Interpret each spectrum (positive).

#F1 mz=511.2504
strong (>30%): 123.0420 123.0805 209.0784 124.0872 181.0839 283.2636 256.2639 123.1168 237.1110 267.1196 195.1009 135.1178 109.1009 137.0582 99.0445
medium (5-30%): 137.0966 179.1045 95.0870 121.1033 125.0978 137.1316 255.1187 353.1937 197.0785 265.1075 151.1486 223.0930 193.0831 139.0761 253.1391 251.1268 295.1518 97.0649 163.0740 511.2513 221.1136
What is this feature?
Fragments with one fitting formula: 151.1486 C11H19+, 135.1178 C10H15+, 125.0978 C8H13O+, 95.0870 C7H11+. Elutes at 636 s.

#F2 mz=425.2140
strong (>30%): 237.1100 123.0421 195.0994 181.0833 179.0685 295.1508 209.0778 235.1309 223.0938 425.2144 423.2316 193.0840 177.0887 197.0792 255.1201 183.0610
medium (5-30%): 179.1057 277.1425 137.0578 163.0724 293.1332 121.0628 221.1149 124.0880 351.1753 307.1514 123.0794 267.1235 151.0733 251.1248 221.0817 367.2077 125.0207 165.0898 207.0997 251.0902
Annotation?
Likely formula C20H34O8 ([M+Na]+, ion C20H34NaO8+). A better scan would help confirm this. Elutes at 785 s.
Assigned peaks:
- m/z 125.0207 C4H6NaO3+
- m/z 151.0733 C7H12NaO2+
- m/z 163.0724 C8H12NaO2+
- m/z 165.0898 C8H14NaO2+
- m/z 179.1057 C9H16NaO2+
- m/z 207.0997 C10H16NaO3+
- m/z 221.0817 C12H13O4+
- m/z 221.1149 C11H18NaO3+
- m/z 251.0902 C11H16NaO5+ loss of C9H18O3
- m/z 251.1248 C12H20NaO4+ loss of C8H14O4
- m/z 277.1425 C14H22NaO4+ loss of C6H12O4
- m/z 307.1514 C15H24NaO5+ loss of C5H10O3
- m/z 367.2077 C18H32NaO6+ loss of C2H2O2
- m/z 425.2144 precursor

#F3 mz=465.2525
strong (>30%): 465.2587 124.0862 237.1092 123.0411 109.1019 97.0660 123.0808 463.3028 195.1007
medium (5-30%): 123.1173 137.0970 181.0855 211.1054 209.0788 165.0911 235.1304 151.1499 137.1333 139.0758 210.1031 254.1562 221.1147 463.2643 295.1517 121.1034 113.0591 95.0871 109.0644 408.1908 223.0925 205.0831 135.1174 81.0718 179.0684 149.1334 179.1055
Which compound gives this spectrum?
Fragments with one fitting formula: 151.1499 C11H19+, 149.1334 C11H17+, 137.1333 C10H17+, 135.1174 C10H15+, 123.1173 C9H15+, 109.1019 C8H13+, 97.0660 C6H9O+, 95.0871 C7H11+. Elutes at 640 s.

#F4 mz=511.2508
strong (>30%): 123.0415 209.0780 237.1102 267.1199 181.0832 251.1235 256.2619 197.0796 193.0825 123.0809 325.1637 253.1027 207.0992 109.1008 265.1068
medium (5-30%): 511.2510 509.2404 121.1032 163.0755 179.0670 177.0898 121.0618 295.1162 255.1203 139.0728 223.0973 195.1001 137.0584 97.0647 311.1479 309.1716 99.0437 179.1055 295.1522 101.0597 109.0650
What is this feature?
Unknown. Elutes at 569 s.

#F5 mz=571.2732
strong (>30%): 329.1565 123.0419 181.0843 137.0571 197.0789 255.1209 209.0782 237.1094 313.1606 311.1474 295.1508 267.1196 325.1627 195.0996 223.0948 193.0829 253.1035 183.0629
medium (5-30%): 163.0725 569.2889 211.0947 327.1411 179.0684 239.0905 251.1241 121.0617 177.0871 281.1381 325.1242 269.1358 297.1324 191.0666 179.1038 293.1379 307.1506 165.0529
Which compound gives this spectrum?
Tentative formulas, best first: C26H44NaO12+ 0.12. Elutes at 783 s.

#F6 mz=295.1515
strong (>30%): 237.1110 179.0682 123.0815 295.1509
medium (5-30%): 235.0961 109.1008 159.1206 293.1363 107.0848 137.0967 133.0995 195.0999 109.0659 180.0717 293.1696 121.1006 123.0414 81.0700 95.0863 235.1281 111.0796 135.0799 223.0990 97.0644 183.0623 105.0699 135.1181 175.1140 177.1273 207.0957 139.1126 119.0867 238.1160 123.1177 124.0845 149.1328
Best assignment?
Precursor loses C6H10O5 to 133.0995. Fragments with one fitting formula: 135.1181 C10H15+, 123.1177 C9H15+, 119.0867 C9H11+, 95.0863 C7H11+, 81.0700 C6H9+. Elutes at 580 s.

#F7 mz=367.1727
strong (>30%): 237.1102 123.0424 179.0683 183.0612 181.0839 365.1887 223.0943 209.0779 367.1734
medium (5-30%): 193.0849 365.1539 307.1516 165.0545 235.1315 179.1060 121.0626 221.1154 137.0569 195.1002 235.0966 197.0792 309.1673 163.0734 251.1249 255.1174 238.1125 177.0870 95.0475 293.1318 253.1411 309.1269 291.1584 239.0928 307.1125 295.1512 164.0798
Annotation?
Tentative composition C17H28NaO7+. This spectrum alone may not be enough to confirm it. Elutes at 773 s.
Assigned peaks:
- m/z 95.0475 C4H8NaO+
- m/z 163.0734 C8H12NaO2+
- m/z 165.0545 C9H9O3+
- m/z 221.1154 C11H18NaO3+ loss of C6H10O4
- m/z 235.0966 C11H16NaO4+ loss of C6H12O3
- m/z 239.0928 C12H15O5+ loss of C5H13NaO2
- m/z 251.1249 C12H20NaO4+ loss of C5H8O3
- m/z 253.1411 C12H22NaO4+ loss of C5H6O3
- m/z 307.1516 C15H24NaO5+ loss of C2H4O2
- m/z 309.1673 C15H26NaO5+ loss of C2H2O2
- m/z 367.1734 precursor

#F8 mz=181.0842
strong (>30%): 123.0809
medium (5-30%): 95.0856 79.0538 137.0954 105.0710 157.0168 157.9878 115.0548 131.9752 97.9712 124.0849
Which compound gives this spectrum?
No annotation. Elutes at 287 s.

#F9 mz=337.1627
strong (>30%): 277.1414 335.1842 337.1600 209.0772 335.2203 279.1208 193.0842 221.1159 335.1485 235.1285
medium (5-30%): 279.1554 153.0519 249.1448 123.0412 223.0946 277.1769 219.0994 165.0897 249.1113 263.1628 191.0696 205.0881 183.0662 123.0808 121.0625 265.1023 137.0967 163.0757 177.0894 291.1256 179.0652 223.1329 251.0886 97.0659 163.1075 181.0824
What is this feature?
Precursor loses C2H4O2 to 277.1414, C2H2O3 to 263.1628. Fragments with one fitting formula: 163.1075 C6H15N2O3+. Elutes at 783 s.

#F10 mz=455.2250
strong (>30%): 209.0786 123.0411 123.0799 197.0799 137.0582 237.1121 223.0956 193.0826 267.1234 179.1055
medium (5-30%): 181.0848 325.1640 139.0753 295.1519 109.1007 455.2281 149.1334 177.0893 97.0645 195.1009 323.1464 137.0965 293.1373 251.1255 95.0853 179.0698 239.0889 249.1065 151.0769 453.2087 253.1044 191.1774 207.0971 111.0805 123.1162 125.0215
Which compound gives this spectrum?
Fragments with one fitting formula: 149.1334 C11H17+. Tentative formulas, best first: C21H36NaO9+ 0.10. Elutes at 573 s.

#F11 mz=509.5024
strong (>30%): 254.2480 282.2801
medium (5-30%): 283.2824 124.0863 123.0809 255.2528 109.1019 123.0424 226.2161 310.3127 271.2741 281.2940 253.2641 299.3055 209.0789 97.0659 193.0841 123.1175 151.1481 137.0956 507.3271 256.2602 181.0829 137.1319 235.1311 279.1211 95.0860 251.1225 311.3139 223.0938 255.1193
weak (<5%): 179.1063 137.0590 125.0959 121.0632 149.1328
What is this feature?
Likely formula C32H64N2O2 ([M+H]+, ion C32H65N2O2+). Elutes at 662 s.
Assigned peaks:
- m/z 95.0860 C7H11+
- m/z 97.0659 C6H9O+
- m/z 109.1019 C8H13+
- m/z 123.1175 C9H15+
- m/z 125.0959 C8H13O+
- m/z 137.1319 C10H17+
- m/z 149.1328 C11H17+
- m/z 151.1481 C11H19+
- m/z 179.1063 C11H15O2+
- m/z 226.2161 C14H28NO+
- m/z 253.2641 C16H33N2+
- m/z 254.2480 C16H32NO+
- m/z 271.2741 C16H35N2O+
- m/z 281.2940 C18H37N2+
- m/z 282.2801 C18H36NO+
- m/z 299.3055 C18H39N2O+
- m/z 310.3127 C20H40NO+ loss of C12H25NO
Structure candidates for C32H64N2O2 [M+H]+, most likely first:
- 0.50 N-[2-(tetradecanoylamino)ethyl]hexadecanamide, CCCCCCCCCCCCCCCC(=O)NCCNC(=O)CCCCCCCCCCCCC
- 0.50 something else

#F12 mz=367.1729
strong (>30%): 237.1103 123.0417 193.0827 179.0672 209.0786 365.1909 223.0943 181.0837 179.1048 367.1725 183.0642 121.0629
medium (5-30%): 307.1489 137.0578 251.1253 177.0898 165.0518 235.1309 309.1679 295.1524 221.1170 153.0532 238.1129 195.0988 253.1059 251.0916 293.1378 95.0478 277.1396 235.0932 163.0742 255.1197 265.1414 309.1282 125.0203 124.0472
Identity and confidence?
Tentative composition C17H28NaO7+. This spectrum alone may not be enough to confirm it. Elutes at 748 s.
Assigned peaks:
- m/z 95.0478 C4H8NaO+
- m/z 125.0203 C4H6NaO3+
- m/z 153.0532 C6H10NaO3+
- m/z 163.0742 C8H12NaO2+
- m/z 165.0518 C7H10NaO3+
- m/z 179.1048 C9H16NaO2+ loss of C8H12O5
- m/z 235.0932 C11H16NaO4+ loss of C6H12O3
- m/z 251.0916 C11H16NaO5+ loss of C6H12O2
- m/z 251.1253 C12H20NaO4+ loss of C5H8O3
- m/z 265.1414 C13H22NaO4+ loss of C4H6O3
- m/z 277.1396 C14H22NaO4+ loss of C3H6O3
- m/z 309.1679 C15H26NaO5+ loss of C2H2O2
- m/z 367.1725 precursor

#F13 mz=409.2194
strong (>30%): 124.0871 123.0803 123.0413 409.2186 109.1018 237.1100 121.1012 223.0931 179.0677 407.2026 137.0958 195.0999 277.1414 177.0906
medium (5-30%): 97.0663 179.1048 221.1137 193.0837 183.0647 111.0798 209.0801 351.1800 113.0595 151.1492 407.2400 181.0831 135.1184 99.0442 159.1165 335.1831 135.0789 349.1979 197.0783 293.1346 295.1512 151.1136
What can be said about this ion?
Precursor loses C2H4O2 to 349.1979. Fragments with one fitting formula: 151.1492 C11H19+, 151.1136 C10H15O+, 135.1184 C10H15+, 109.1018 C8H13+, 97.0663 C6H9O+. Tentative formulas, best first: C20H34NaO7+ 0.10. Elutes at 655 s.

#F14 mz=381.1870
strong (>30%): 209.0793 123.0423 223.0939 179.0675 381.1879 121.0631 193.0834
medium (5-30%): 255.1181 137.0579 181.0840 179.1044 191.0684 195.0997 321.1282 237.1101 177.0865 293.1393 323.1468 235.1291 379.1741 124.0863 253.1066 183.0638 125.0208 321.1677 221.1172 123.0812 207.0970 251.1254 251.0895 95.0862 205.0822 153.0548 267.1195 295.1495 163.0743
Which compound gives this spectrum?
Tentative composition C18H30NaO7+. This spectrum alone may not be enough to confirm it. Elutes at 739 s.
Assigned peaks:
- m/z 95.0862 C7H11+
- m/z 125.0208 C4H6NaO3+
- m/z 153.0548 C8H9O3+
- m/z 163.0743 C8H12NaO2+
- m/z 179.1044 C9H16NaO2+
- m/z 191.0684 C9H12NaO3+ loss of C9H18O4
- m/z 251.0895 C11H16NaO5+ loss of C7H14O2
- m/z 251.1254 C12H20NaO4+ loss of C6H10O3
- m/z 267.1195 C12H20NaO5+ loss of C6H10O2
- m/z 321.1677 C16H26NaO5+ loss of C2H4O2
- m/z 323.1468 C15H24NaO6+ loss of C3H6O
- m/z 381.1879 precursor

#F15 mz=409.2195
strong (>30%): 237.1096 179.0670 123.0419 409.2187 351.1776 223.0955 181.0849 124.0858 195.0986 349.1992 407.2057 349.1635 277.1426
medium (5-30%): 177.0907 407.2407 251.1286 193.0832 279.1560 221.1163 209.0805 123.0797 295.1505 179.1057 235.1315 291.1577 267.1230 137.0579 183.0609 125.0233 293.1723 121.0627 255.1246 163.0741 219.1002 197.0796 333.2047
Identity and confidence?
Precursor loses C2H4O2 to 349.1992. Tentative formulas, best first: C20H34NaO7+ 0.09. Elutes at 729 s.

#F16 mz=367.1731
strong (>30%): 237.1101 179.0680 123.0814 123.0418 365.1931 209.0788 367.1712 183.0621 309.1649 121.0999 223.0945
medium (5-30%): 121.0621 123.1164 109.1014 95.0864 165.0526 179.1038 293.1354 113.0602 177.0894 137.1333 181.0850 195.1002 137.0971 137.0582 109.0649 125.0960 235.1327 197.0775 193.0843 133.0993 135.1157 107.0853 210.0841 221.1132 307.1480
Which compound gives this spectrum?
Tentative composition C17H28NaO7+. This spectrum alone may not be enough to confirm it. Elutes at 613 s.
Assigned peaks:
- m/z 95.0864 C7H11+
- m/z 107.0853 C8H11+
- m/z 109.0649 C7H9O+
- m/z 109.1014 C8H13+
- m/z 113.0602 C6H9O2+
- m/z 123.1164 C9H15+
- m/z 125.0960 C8H13O+
- m/z 137.1333 C10H17+
- m/z 165.0526 C7H10NaO3+
- m/z 179.1038 C9H16NaO2+ loss of C8H12O5
- m/z 293.1354 C14H22NaO5+ loss of C3H6O2
- m/z 367.1712 precursor

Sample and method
Species: Vigna unguiculata
Mass spectrometer: maXis
Method: 2-fold diluted
Extract: methanol
Strain: ADUA
Data set: legume consumption untargeted MS data
